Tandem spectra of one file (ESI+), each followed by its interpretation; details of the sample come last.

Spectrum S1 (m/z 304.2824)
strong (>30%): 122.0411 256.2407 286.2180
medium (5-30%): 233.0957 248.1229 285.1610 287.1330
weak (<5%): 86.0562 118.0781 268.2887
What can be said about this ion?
Best ion formula, uncertain: C17H38NO3+. This scan alone may not settle the call. Observed at 899 s.

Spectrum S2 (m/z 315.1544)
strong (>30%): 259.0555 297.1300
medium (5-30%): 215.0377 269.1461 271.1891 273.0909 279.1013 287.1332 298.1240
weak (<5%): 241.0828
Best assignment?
Best ion formula, uncertain: C17H24NaO4+. This ion alone may not settle the call. Some main peaks are unassigned, so the spectrum may be mixed. Observed at 743 s.

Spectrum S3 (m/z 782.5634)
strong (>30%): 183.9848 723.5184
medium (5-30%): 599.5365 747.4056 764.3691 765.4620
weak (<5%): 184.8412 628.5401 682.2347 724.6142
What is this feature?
Best ion formula, uncertain: C44H81NO8P+. This scan alone may not settle the call. Some main peaks are unassigned, so the spectrum may be mixed. Observed at 767 s.

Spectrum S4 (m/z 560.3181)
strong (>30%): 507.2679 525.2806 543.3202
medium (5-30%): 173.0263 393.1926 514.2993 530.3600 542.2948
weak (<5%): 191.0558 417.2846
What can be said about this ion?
Best ion formula, uncertain: C31H46NO8+. This scan alone may not settle the call. Observed at 756 s.

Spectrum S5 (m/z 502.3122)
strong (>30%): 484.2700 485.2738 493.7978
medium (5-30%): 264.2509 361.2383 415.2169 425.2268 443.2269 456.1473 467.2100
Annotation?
Best ion formula, uncertain: C29H44NO6+. This scan alone may not settle the call. Some main peaks are unassigned, so the spectrum may be mixed. Observed at 735 s.

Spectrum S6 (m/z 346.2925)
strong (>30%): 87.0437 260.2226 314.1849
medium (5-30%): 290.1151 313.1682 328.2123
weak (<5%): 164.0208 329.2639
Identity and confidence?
Best ion formula, uncertain: C19H40NO4+. This scan alone may not settle the call. Observed at 860 s.

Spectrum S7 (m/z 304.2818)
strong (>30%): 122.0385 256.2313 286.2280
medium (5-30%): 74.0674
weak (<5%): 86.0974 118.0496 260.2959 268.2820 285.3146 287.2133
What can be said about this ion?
Best ion formula, uncertain: C17H38NO3+. This scan alone may not settle the call. Some main peaks are unassigned, so the spectrum may be mixed. Observed at 834 s.

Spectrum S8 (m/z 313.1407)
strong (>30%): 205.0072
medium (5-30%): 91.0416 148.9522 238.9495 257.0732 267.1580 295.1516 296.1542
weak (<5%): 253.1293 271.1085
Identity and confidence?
Ion formula C19H21O4+; adduct and structure open. This scan alone may not settle the call. Some main peaks are unassigned, so the spectrum may be mixed. Observed at 804 s.

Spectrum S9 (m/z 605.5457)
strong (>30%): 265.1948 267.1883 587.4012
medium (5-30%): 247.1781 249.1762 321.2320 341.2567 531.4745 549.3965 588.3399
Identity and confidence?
Ion formula C39H73O4+; adduct and structure open. This scan alone may not settle the call. Observed at 779 s.

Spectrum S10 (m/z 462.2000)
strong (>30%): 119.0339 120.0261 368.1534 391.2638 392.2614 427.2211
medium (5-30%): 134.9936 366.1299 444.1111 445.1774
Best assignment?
Best ion formula, uncertain: C26H28N3O5+. This scan alone may not settle the call. Observed at 778 s.

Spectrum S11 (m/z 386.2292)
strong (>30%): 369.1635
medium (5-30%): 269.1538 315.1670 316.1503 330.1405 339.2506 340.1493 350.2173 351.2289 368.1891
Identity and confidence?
Best ion formula, uncertain: C23H32NO4+. This scan alone may not settle the call. Some main peaks are unassigned, so the spectrum may be mixed. Observed at 853 s.

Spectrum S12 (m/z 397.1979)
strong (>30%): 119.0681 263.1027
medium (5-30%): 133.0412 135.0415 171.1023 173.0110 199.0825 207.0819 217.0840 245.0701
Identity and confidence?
Ion formula C24H29O5+; adduct and structure open. This scan alone may not settle the call. Some main peaks are unassigned, so the spectrum may be mixed. Observed at 841 s.

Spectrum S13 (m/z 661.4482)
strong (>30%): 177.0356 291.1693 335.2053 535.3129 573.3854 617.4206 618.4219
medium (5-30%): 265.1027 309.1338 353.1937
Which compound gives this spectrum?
Best ion formula, uncertain: C35H65O11+. This scan alone may not settle the call. Observed at 869 s.

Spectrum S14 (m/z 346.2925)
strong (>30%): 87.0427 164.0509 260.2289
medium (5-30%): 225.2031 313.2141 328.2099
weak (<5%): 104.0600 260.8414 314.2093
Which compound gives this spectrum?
Ion formula C19H40NO4+; adduct and structure open. This scan alone may not settle the call. (p = 0.92). Observed at 797 s.
Peaks:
- 87.0427 = C4H7O2+

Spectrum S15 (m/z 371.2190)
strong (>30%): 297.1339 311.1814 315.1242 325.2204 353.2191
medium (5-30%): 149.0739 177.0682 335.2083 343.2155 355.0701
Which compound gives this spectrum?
Ion formula C23H31O4+; adduct and structure open. This scan alone may not settle the call. Some main peaks are unassigned, so the spectrum may be mixed. Observed at 762 s.

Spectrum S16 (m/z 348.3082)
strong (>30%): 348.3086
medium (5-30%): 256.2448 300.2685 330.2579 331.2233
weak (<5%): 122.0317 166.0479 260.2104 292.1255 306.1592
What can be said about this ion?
Ion formula C19H42NO4+; adduct and structure open. This scan alone may not settle the call. Observed at 775 s.

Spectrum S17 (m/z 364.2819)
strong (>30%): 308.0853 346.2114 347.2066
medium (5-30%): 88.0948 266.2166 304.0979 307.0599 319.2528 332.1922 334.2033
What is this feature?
Best ion formula, uncertain: C22H38NO3+. Some main peaks are unassigned, so the spectrum may be mixed. Observed at 761 s.

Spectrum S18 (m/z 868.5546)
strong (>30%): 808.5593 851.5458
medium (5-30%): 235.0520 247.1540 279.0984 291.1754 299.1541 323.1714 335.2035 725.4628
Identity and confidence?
Ion formula C43H82NO16+; adduct and structure open. This scan alone may not settle the call. Observed at 894 s.

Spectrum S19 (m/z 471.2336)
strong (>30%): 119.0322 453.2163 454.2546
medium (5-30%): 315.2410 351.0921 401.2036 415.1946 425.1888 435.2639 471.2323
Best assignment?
Best ion formula, uncertain: C27H35O7+. Observed at 750 s.

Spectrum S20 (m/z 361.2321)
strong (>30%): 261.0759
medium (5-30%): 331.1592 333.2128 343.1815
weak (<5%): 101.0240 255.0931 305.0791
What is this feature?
Best ion formula, uncertain: C20H34NaO4+. This ion alone may not settle the call. Some main peaks are unassigned, so the spectrum may be mixed. Observed at 889 s.

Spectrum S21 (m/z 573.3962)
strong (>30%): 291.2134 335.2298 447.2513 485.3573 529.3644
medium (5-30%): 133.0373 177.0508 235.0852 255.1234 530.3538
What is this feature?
Best ion formula, uncertain: C31H57O9+. This scan alone may not settle the call. Some main peaks are unassigned, so the spectrum may be mixed. Observed at 889 s.

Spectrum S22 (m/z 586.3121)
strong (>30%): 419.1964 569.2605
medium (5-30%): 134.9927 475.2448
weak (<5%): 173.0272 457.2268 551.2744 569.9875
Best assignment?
Ion formula C36H44NO6+; adduct and structure open. This scan alone may not settle the call. Some main peaks are unassigned, so the spectrum may be mixed. Observed at 759 s.

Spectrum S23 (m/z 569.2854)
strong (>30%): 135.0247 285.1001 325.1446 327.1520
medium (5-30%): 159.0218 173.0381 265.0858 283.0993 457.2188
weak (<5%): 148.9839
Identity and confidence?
Best ion formula, uncertain: C36H41O6+. This scan alone may not settle the call. Some main peaks are unassigned, so the spectrum may be mixed. Observed at 770 s.

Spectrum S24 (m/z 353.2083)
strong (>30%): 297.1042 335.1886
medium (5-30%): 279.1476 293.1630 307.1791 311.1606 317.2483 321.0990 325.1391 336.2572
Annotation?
Best ion formula, uncertain: C23H29O3+. This scan alone may not settle the call. Some main peaks are unassigned, so the spectrum may be mixed. Observed at 815 s.

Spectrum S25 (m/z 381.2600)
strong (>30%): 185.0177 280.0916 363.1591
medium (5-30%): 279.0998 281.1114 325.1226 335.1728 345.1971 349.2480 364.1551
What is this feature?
Best ion formula, uncertain: C22H37O5+. This ion alone may not settle the call. Some main peaks are unassigned, so the spectrum may be mixed. Observed at 725 s.

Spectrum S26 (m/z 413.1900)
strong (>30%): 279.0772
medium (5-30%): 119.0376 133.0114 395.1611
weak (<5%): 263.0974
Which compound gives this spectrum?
Best ion formula, uncertain: C22H30NaO6+. This scan alone may not settle the call. Some main peaks are unassigned, so the spectrum may be mixed. Observed at 752 s.

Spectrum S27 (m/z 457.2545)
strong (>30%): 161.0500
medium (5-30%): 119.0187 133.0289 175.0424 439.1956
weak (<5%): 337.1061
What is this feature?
Best ion formula, uncertain: C27H37O6+. This scan alone may not settle the call. Some main peaks are unassigned, so the spectrum may be mixed. Observed at 781 s.

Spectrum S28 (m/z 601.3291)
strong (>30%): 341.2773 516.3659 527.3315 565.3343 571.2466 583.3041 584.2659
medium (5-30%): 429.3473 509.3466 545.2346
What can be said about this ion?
Best ion formula, uncertain: C32H50NaO9+. Observed at 878 s.

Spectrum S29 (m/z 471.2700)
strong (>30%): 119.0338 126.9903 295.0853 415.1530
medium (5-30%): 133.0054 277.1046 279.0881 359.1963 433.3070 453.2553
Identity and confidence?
Best ion formula, uncertain: C28H39O6+. Some main peaks are unassigned, so the spectrum may be mixed. Observed at 897 s.

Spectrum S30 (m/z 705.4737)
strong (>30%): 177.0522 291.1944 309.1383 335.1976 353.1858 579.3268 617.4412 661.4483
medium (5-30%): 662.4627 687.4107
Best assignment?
Best ion formula, uncertain: C37H69O12+. This scan alone may not settle the call. Observed at 862 s.

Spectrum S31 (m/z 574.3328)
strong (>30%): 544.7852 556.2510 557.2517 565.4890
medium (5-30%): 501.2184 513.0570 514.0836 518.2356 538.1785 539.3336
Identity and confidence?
Best ion formula, uncertain: C32H48NO8+. This ion alone may not settle the call. Some main peaks are unassigned, so the spectrum may be mixed. Observed at 851 s.

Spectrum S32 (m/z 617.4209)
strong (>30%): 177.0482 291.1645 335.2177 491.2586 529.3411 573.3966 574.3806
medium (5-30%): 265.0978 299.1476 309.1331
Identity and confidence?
Ion formula C33H61O10+; adduct and structure open. This scan alone may not settle the call. Some main peaks are unassigned, so the spectrum may be mixed. Observed at 877 s.

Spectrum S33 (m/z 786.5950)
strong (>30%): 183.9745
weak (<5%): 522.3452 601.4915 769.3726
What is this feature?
Best ion formula, uncertain: C44H85NO8P+. This scan alone may not settle the call. (p = 0.71). Observed at 872 s.

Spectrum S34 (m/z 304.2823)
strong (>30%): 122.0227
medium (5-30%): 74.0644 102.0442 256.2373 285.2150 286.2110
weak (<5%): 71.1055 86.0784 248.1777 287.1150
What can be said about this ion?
Best ion formula, uncertain: C17H38NO3+. Observed at 772 s.

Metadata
Sample origin: Homo sapiens
Acquired on: LTQ Orbitrap Velos
Study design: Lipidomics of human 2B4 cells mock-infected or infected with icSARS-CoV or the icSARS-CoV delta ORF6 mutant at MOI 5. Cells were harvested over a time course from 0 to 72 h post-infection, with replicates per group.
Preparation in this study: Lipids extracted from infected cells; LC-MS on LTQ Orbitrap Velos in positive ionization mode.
Strain: 2B4
Dose: MOI 5
Time: 36 h post-infection
Treatment: mock infection
Material: cells
Method: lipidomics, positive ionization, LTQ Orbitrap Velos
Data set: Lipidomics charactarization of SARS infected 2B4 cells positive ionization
